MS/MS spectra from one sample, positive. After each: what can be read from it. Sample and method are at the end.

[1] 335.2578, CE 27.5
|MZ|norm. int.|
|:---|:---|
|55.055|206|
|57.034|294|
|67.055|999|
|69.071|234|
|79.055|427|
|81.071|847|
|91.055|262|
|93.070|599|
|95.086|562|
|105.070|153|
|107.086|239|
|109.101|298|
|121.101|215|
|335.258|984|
A weak lead: MG 18:3, C21H36O4, [M+H-H2O]+.
Peak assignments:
  55.055 C4H7+
  57.034 C3H5O+
  67.055 C5H7+
  69.071 C5H9+
  79.055 C6H7+
  81.071 C6H9+
  91.055 C7H7+
  93.070 C7H9+
  95.086 C7H11+
  105.070 C8H9+
  107.086 C8H11+
  109.101 C8H13+
  121.101 C9H13+
  335.258 C21H35O3+ precursor

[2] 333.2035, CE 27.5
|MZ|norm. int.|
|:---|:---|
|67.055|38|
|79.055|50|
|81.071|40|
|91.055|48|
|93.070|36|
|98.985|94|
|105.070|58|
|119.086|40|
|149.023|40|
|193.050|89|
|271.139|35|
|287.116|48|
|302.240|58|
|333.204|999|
Ion formula probably C18H30NaO4+.
Peak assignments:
  67.055 C5H7+
  79.055 C6H7+
  81.071 C6H9+
  91.055 C7H7+
  93.070 C7H9+
  105.070 C8H9+
  119.086 C9H11+
  333.204 C18H30NaO4+ precursor

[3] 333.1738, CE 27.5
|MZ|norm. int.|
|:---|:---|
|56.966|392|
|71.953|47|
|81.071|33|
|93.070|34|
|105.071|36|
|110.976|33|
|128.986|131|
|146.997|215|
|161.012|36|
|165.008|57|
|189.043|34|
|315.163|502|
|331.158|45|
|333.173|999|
Reads as calcium adduct ion (CaC18H29O3+).

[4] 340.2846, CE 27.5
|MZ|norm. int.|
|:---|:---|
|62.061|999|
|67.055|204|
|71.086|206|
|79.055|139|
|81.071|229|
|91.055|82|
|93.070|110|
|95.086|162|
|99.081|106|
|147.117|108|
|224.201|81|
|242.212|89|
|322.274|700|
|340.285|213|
Ion C20H38NO3+, likely [M+H]+ of C20H37NO3; structure open.
Peak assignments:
  62.061 C2H8NO+
  67.055 C5H7+
  71.086 C5H11+
  79.055 C6H7+
  81.071 C6H9+
  91.055 C7H7+
  93.070 C7H9+
  95.086 C7H11+
  99.081 C6H11O+
  147.117 C11H15+
  224.201 C14H26NO+
  242.212 C14H28NO2+
  322.274 C20H36NO2+
  340.285 C20H38NO3+ precursor

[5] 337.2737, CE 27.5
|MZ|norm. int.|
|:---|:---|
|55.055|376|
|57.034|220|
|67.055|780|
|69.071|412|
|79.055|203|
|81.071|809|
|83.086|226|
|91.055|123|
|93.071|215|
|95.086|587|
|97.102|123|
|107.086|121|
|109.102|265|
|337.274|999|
Probably MG 18:2, C21H38O4, as [M+H-H2O]+.
Peak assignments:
  55.055 C4H7+
  57.034 C3H5O+
  67.055 C5H7+
  69.071 C5H9+
  79.055 C6H7+
  81.071 C6H9+
  83.086 C6H11+
  91.055 C7H7+
  93.071 C7H9+
  95.086 C7H11+
  97.102 C7H13+
  107.086 C8H11+
  109.102 C8H13+
  337.274 C21H37O3+ precursor

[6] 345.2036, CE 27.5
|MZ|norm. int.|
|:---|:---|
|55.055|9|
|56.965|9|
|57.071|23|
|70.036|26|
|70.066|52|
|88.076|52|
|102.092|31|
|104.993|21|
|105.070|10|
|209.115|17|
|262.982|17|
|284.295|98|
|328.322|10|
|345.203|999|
By mass alone: 105.070 C8H9+, 102.092 C5H12NO+, 88.076 C4H10NO+.

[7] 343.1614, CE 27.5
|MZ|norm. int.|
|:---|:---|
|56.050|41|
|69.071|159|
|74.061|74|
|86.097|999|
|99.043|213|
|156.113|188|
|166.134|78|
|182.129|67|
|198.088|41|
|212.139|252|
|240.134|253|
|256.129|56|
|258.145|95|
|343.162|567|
By mass alone: 166.134 C9H16N3+, 156.113 C7H14N3O+.

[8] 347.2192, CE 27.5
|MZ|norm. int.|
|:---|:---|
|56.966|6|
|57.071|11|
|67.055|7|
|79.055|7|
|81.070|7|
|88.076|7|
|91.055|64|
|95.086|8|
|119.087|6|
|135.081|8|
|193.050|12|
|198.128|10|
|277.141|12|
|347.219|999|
Ion formula probably C19H32NaO4+.
Peak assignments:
  57.071 C4H9+
  67.055 C5H7+
  79.055 C6H7+
  81.070 C6H9+
  91.055 C7H7+
  95.086 C7H11+
  119.087 C9H11+
  135.081 C9H11O+
  277.141 C14H22NaO4+
  347.219 C19H32NaO4+ precursor

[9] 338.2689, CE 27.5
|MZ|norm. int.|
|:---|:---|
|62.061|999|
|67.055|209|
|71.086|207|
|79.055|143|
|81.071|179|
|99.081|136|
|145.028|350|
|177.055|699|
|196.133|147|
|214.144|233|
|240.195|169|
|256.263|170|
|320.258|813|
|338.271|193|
A weak lead: NAE 18:3;O, C20H35NO3, [M+H]+.
Peak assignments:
  62.061 C2H8NO+
  67.055 C5H7+
  71.086 C5H11+
  79.055 C6H7+
  81.071 C6H9+
  99.081 C6H11O+
  196.133 C11H18NO2+
  214.144 C11H20NO3+
  240.195 C14H26NO2+
  256.263 C16H34NO+
  320.258 C20H34NO2+
  338.271 C20H36NO3+ precursor

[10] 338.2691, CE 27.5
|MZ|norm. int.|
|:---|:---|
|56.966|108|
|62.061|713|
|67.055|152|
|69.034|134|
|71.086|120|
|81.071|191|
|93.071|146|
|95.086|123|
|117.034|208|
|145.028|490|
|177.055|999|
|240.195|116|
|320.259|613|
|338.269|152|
Composition C20H36NO3+; not identified further.
Peak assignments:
  62.061 C2H8NO+
  67.055 C5H7+
  69.034 C4H5O+
  71.086 C5H11+
  81.071 C6H9+
  93.071 C7H9+
  95.086 C7H11+
  117.034 C8H5O+
  240.195 C14H26NO2+
  320.259 C20H34NO2+
  338.269 C20H36NO3+ precursor

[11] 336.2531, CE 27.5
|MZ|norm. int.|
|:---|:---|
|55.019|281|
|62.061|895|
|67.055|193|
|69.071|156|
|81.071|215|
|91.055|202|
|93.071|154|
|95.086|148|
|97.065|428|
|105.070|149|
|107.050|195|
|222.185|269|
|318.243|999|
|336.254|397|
A weak lead: NAE 18:4;O, C20H33NO3, [M+H]+.
Peak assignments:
  55.019 C3H3O+
  62.061 C2H8NO+
  67.055 C5H7+
  69.071 C5H9+
  81.071 C6H9+
  91.055 C7H7+
  93.071 C7H9+
  95.086 C7H11+
  97.065 C6H9O+
  105.070 C8H9+
  107.050 C7H7O+
  222.185 C14H24NO+
  318.243 C20H32NO2+
  336.254 C20H34NO3+ precursor

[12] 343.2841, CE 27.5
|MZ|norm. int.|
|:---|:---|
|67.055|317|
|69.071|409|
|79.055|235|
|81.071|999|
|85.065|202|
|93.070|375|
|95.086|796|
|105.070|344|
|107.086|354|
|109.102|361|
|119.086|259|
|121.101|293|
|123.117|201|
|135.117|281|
Ion C20H39O4+, likely [M+H]+ of C20H38O4; structure open.
Peak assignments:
  67.055 C5H7+
  69.071 C5H9+
  79.055 C6H7+
  81.071 C6H9+
  85.065 C5H9O+
  93.070 C7H9+
  95.086 C7H11+
  105.070 C8H9+
  107.086 C8H11+
  109.102 C8H13+
  119.086 C9H11+
  121.101 C9H13+
  123.117 C9H15+
  135.117 C10H15+

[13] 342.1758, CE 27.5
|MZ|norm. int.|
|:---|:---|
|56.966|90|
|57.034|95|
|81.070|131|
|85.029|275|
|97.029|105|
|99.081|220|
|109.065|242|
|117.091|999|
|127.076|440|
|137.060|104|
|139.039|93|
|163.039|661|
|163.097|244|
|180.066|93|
By mass alone: 163.097 C7H15O4+, 139.039 C7H7O3+, 127.076 C7H11O2+, 117.091 C6H13O2+, 109.065 C7H9O+, 99.081 C6H11O+, 97.029 C5H5O2+, 85.029 C4H5O2+, 81.070 C6H9+.

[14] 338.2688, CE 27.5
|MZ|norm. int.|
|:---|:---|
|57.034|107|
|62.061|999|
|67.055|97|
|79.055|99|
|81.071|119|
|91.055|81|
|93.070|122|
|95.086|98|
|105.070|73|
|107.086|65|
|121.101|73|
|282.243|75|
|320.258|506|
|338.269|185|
A weak lead: NAE 18:3;O, C20H35NO3, [M+H]+.
Peak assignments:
  57.034 C3H5O+
  62.061 C2H8NO+
  67.055 C5H7+
  79.055 C6H7+
  81.071 C6H9+
  91.055 C7H7+
  93.070 C7H9+
  95.086 C7H11+
  105.070 C8H9+
  107.086 C8H11+
  121.101 C9H13+
  282.243 C17H32NO2+
  320.258 C20H34NO2+
  338.269 C20H36NO3+ precursor

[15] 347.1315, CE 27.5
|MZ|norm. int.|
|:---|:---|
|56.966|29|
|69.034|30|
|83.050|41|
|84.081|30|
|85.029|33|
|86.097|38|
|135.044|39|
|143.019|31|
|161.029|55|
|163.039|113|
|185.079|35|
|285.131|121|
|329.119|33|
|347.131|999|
Mass differences fit C6H10O5 to 185.079. By mass alone: 85.029 C4H5O2+, 84.081 C5H10N+, 69.034 C4H5O+. Often a marker: 84.081 (lysine or pipecolate immonium); isomers are possible.

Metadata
Study organism: Wisteria sinensis
Instrument: Q Exactive
Title: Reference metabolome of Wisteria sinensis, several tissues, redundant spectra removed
